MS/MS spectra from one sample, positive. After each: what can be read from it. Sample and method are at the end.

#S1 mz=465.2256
Masse 465.2261 Int. 1.000 [C26H34NaO6+ (precursor)]
Masse 448.3596 Int. 0.021
Masse 447.3780 Int. 0.021
Masse 447.3497 Int. 0.021
Masse 430.3554 Int. 0.016
Masse 429.3530 Int. 0.012
Masse 405.1659 Int. 0.295 [C23H26NaO5+ (loss of C3H8O)]
Masse 401.3277 Int. 0.011
Masse 387.3203 Int. 0.011
Masse 233.1252 Int. 0.013
Masse 133.0635 Int. 0.015
Masse 104.9905 Int. 0.011
Masse 81.0739 Int. 0.009
Masse 59.0669 Int. 0.010
Best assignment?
Ion formula probably C26H34NaO6+. Another ion of the same compound would help confirm this. (p = 0.66). tR 1.3 min.

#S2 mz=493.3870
Masse 493.3842 Int. 1.000 [C30H53O5+ (precursor)]
Masse 491.7267 Int. 0.040
Masse 475.3773 Int. 0.430 [C30H51O4+ (loss of H2O)]
Masse 457.3823 Int. 0.052
Masse 457.3648 Int. 0.272 [C30H49O3+ (loss of 2 H2O)]
Masse 439.3700 Int. 0.057
Masse 439.3451 Int. 0.083
Masse 439.3255 Int. 0.076
Masse 433.1508 Int. 0.152
Masse 415.3620 Int. 0.056
Masse 321.2679 Int. 0.082
Masse 309.2520 Int. 0.043
Masse 215.1274 Int. 0.107 [C11H19O4+]
Masse 184.0684 Int. 0.091
What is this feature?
Ion formula probably C30H53O5+. This scan alone may not settle the call. (p = 0.74). tR 1.3 min.

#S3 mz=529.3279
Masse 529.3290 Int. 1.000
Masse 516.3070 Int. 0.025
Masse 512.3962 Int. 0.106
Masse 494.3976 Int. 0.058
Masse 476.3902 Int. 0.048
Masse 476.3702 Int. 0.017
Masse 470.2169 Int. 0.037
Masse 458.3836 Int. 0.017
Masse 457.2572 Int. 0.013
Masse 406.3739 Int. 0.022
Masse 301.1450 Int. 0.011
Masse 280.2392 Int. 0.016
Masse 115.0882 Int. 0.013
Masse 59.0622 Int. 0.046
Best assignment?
Ion formula probably C30H50KO5+. Another ion of the same compound would help confirm this. tR 1.3 min.

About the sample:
This injection: run type: standard; material: pooled human plasma standard; method: QTOF positive mode
Data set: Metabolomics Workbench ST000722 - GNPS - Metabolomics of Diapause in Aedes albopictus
Tags: Metabolomics Workbench, ST000722, MS analysis
